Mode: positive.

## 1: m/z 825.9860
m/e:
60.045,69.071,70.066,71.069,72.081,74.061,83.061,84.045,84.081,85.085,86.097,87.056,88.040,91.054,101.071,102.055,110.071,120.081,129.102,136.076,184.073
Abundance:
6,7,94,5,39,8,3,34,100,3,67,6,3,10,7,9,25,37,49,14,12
Fragments with one fitting formula: 136.076 C8H10NO+, 120.081 C8H10N+, 110.071 C5H8N3+, 102.055 C4H8NO2+, 101.071 C4H9N2O+, 91.054 C7H7+, 87.056 C3H7N2O+, 86.097 C5H12N+, 84.081 C5H10N+, 84.045 C4H6NO+, 74.061 C3H8NO+, 72.081 C4H10N+, 70.066 C4H8N+, 69.071 C5H9+, 60.045 C2H6NO+. Often a marker: 120.081 (phenylalanine immonium), 110.071 (histidine immonium), 84.081 (lysine or pipecolate immonium); isomers are possible. RT = 6.0 min

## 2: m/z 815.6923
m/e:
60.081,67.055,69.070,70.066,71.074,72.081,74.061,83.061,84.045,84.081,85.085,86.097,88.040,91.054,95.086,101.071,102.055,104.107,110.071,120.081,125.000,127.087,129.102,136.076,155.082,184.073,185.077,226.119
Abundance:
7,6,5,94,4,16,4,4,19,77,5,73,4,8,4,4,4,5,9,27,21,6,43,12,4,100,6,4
Tentatively the lipid SM 42:2;O2 (C47H93N2O6P, [M+H]+). The selected precursor is its M+2 isotope peak. Estimated probability 0.61. RT = 5.9 min

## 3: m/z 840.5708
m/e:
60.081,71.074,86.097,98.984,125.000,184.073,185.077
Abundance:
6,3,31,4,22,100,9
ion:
C3H10N+,-,C5H12N+,-,-,-,-
Ion formula probably C44H84NNaO10P+. This ion alone may not settle the call. Estimated probability 0.66. RT = 3.8 min

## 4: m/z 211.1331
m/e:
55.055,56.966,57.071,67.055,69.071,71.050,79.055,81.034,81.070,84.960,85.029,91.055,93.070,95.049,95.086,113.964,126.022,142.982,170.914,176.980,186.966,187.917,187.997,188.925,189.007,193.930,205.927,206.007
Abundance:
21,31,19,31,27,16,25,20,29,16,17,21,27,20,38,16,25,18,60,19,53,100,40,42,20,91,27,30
Fragments with one fitting formula: 95.086 C7H11+, 95.049 C6H7O+, 93.070 C7H9+, 91.055 C7H7+, 85.029 C4H5O2+, 81.070 C6H9+, 81.034 C5H5O+, 79.055 C6H7+, 71.050 C4H7O+, 69.071 C5H9+, 67.055 C5H7+, 57.071 C4H9+, 55.055 C4H7+. Often a marker: 91.055 (benzyl or tropylium); isomers are possible. RT = 0.6 min

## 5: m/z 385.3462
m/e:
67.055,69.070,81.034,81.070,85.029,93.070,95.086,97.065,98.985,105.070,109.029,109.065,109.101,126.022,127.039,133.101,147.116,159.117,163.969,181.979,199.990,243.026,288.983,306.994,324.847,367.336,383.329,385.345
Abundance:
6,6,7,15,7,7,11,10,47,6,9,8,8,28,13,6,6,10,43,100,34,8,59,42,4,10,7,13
Likely formula C27H44O ([M+H]+, ion C27H45O+). Some main peaks are unassigned, so the spectrum may be mixed. RT = 0.2 min

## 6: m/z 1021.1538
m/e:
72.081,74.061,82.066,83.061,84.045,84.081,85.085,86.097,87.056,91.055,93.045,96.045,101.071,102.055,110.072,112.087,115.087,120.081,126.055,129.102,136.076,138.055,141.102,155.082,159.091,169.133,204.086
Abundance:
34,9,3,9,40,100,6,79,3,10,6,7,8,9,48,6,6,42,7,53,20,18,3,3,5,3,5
Fragments with one fitting formula: 136.076 C8H10NO+, 120.081 C8H10N+, 115.087 C5H11N2O+, 112.087 C5H10N3+, 110.072 C5H8N3+, 102.055 C4H8NO2+, 101.071 C4H9N2O+, 96.045 C5H6NO+, 93.045 C5H5N2+, 91.055 C7H7+, 86.097 C5H12N+, 84.081 C5H10N+, 84.045 C4H6NO+, 83.061 C4H7N2+, 74.061 C3H8NO+, 72.081 C4H10N+. Often a marker: 136.076 (tyrosine immonium), 120.081 (phenylalanine immonium), 110.072 (histidine immonium); isomers are possible. RT = 6.0 min

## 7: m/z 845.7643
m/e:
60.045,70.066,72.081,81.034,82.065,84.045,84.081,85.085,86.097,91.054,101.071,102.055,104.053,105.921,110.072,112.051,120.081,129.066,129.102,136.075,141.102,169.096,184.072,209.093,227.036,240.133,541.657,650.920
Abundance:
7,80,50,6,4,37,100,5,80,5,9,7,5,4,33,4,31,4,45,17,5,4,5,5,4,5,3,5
Fragments with one fitting formula: 129.102 C6H13N2O+, 120.081 C8H10N+, 110.072 C5H8N3+, 102.055 C4H8NO2+, 101.071 C4H9N2O+, 91.054 C7H7+, 86.097 C5H12N+, 84.081 C5H10N+, 84.045 C4H6NO+, 81.034 C5H5O+, 72.081 C4H10N+, 70.066 C4H8N+, 60.045 C2H6NO+. Often a marker: 120.081 (phenylalanine immonium), 110.072 (histidine immonium), 84.081 (lysine or pipecolate immonium); isomers are possible. RT = 6.1 min

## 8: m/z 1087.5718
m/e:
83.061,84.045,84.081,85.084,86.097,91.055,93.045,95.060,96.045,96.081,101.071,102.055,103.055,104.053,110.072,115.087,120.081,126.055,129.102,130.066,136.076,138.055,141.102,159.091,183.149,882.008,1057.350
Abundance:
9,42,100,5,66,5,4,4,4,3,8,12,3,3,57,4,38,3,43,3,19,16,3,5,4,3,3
Fragments with one fitting formula: 120.081 C8H10N+, 110.072 C5H8N3+, 102.055 C4H8NO2+, 101.071 C4H9N2O+, 86.097 C5H12N+, 84.081 C5H10N+, 84.045 C4H6NO+, 83.061 C4H7N2+. Often a marker: 120.081 (phenylalanine immonium), 110.072 (histidine immonium), 86.097 (leucine or isoleucine immonium); isomers are possible. RT = 6.1 min

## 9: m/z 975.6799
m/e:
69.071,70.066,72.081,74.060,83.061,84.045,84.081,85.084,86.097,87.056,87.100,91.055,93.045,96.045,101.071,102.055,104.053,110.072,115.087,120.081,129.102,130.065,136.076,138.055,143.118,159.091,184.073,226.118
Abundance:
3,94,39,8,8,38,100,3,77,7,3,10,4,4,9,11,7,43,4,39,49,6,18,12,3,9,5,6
Fragments with one fitting formula: 130.065 C9H8N+, 120.081 C8H10N+, 110.072 C5H8N3+, 102.055 C4H8NO2+, 101.071 C4H9N2O+, 91.055 C7H7+, 87.056 C3H7N2O+, 86.097 C5H12N+, 84.081 C5H10N+, 84.045 C4H6NO+, 83.061 C4H7N2+, 74.060 C3H8NO+, 72.081 C4H10N+, 70.066 C4H8N+. Often a marker: 120.081 (phenylalanine immonium), 110.072 (histidine immonium), 84.081 (lysine or pipecolate immonium); isomers are possible. RT = 6.0 min

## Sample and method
Mass spectrometer: Q Exactive
Preparation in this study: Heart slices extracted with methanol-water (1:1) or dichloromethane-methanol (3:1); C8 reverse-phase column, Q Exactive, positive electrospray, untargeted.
Sample metadata: method: C8 column, positive mode, Q Exactive; run type: pooled QC
Study: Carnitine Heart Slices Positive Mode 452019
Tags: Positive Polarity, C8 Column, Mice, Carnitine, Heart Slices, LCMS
